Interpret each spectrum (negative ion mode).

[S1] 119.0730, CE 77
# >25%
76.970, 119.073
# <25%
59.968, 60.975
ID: Likely inorganic or metal-containing ion. (p = 0.80). It comes off at 423 s.

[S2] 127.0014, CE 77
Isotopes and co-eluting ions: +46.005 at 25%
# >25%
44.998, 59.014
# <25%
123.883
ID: Reads as salt cluster ion (C3H4O4Na-). (p = 0.97). It comes off at 424 s.

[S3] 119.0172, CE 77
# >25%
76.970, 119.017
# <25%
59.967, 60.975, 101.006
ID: Tentative composition C4H7O2S-. (p = 0.51) The spectrum may be mixed. It comes off at 426 s.
Fragment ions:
  60.975 = CHOS- loss of C3H6O
  76.970 = CHO2S- loss of C3H6
  101.006 = C4H5OS- loss of H2O
  119.017 = precursor

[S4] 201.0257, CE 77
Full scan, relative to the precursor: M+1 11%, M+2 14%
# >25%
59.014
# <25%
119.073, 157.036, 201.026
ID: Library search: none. Candidate ion formulas, none certain: C5H13O4S2- (61% of fragment height). It comes off at 426 s.

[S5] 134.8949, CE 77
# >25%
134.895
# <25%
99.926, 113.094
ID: Likely inorganic or metal-containing ion. This scan alone may not settle the call. (p = 0.78) The spectrum may be mixed. It comes off at 426 s.

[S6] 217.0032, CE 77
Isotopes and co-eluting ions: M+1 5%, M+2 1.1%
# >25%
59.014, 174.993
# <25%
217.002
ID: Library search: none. No formula scored well. Losses from the precursor: C2H2O to 174.993. It comes off at 427 s.

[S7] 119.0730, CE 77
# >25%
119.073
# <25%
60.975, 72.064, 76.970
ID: Likely inorganic or metal-containing ion. This scan alone may not settle the call. (p = 0.78). It comes off at 427 s.

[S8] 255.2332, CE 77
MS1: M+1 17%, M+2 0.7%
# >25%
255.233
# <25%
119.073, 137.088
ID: Ion formula C16H31O2-; adduct and structure open. This scan alone may not settle the call. It comes off at 427 s.

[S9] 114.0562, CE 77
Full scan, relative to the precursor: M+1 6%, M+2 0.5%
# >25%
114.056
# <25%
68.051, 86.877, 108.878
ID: Ion formula C5H8NO2-; adduct and structure open. It comes off at 427 s.

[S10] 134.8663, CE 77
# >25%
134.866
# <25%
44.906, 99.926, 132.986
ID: Likely inorganic or metal-containing ion. This scan alone may not settle the call. (p = 0.78) The spectrum may be mixed. It comes off at 428 s.

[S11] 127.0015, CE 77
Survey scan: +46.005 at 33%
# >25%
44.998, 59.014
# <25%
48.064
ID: Reads as salt cluster ion (C3H4O4Na-). This scan alone may not settle the call. (p = 0.95). It comes off at 428 s.

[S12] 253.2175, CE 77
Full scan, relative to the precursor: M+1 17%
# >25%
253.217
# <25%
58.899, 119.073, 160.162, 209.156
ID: Ion C16H29O2-, likely [M-H]- of C16H30O2; structure open. It comes off at 428 s.

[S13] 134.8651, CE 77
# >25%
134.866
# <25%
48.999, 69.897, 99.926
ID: Likely inorganic or metal-containing ion. This scan alone may not settle the call. (p = 0.78) The spectrum may be mixed. It comes off at 428 s.

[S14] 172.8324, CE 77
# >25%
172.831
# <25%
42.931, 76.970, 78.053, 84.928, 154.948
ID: Likely inorganic or metal-containing ion. (p = 0.65). It comes off at 428 s.

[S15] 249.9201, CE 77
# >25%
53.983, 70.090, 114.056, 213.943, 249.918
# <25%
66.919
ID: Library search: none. No formula scored well. Losses from the precursor: HCl to 213.943. It comes off at 430 s.

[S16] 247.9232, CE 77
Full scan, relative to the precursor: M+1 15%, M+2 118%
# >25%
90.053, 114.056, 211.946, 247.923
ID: Likely inorganic or metal-containing ion. This scan alone may not settle the call. (p = 0.78). It comes off at 430 s.

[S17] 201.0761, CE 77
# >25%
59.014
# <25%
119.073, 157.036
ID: Tentative composition C9H13O5-. (p = 0.60) The spectrum may be mixed. It comes off at 430 s.
Fragment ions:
  59.014 = C2H3O2- loss of C7H10O3

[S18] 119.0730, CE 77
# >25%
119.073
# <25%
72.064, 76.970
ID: Likely inorganic or metal-containing ion. This scan alone may not settle the call. (p = 0.78). It comes off at 431 s.

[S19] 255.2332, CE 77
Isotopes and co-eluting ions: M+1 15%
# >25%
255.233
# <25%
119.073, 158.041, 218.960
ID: Ion formula C16H31O2-; adduct and structure open. It comes off at 431 s.

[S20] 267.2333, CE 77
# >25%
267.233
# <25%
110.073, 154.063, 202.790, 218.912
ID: Tentative composition C17H31O2-. The spectrum may be mixed. It comes off at 431 s.

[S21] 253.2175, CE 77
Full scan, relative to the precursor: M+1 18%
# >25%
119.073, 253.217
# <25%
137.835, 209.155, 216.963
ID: Tentative composition C16H29O2-. It comes off at 432 s.

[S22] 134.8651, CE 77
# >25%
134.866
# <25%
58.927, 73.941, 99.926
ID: Likely inorganic or metal-containing ion. This scan alone may not settle the call. (p = 0.78) The spectrum may be mixed. It comes off at 432 s.

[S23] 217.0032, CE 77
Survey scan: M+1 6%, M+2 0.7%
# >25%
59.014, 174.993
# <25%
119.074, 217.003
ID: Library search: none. Candidate ion formulas, none certain: C4H11O6P2- (51% of fragment height). Losses from the precursor: C2H2O to 174.993. It comes off at 433 s.

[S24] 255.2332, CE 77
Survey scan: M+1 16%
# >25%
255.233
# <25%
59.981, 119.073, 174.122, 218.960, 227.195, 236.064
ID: Tentative composition C16H31O2-. It comes off at 434 s.

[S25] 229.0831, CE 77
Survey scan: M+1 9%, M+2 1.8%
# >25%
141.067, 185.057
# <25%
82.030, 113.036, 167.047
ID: [M-H]- of C9H14N2O5; probably CC(O)C(NC(=O)C1CCC(=O)N1)C(=O)O or a near isomer. (p = 0.72). It comes off at 436 s.
Candidates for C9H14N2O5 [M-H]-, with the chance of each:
  CC(O)C(NC(=O)C1CCC(=O)N1)C(=O)O: 0.72
  not listed: 0.28
Fragment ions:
  82.030 = C4H4NO- loss of C5H9NO4
  113.036 = C4H5N2O2- loss of C5H8O3
  141.067 = C6H9N2O2- loss of C3H4O3
  167.047 = C7H7N2O3- loss of C2H6O2
  185.057 = C7H9N2O4- loss of C2H4O

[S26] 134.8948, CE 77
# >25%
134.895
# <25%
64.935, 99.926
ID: Likely inorganic or metal-containing ion. This scan alone may not settle the call. (p = 0.78) The spectrum may be mixed. It comes off at 437 s.

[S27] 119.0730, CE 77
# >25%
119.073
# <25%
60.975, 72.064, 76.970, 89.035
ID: Likely inorganic or metal-containing ion. This scan alone may not settle the call. (p = 0.78). It comes off at 437 s.

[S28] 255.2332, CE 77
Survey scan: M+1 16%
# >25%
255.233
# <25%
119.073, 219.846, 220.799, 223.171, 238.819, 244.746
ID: Tentative composition C16H31O2-. It comes off at 438 s.

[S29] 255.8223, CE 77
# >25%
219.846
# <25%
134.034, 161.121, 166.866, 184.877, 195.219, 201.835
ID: Likely inorganic or metal-containing ion. (p = 0.80). It comes off at 439 s.

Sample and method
Organism or sample type: Escherichia coli
Acquired on: Thermo Orbitrap Exploris 240
Preparation in this study: Cells quenched, chloroform/methanol/water extraction with freeze-thaw, methanol precipitation, HILIC (Z-HILIC) Vanquish UHPLC on Orbitrap Exploris 240, positive and negative ESI, data-dependent MS/MS.
Sample metadata: time: 4 h; dose: 4x MIC; material: bacterial cell pellet; strain: clinical isolate
Title: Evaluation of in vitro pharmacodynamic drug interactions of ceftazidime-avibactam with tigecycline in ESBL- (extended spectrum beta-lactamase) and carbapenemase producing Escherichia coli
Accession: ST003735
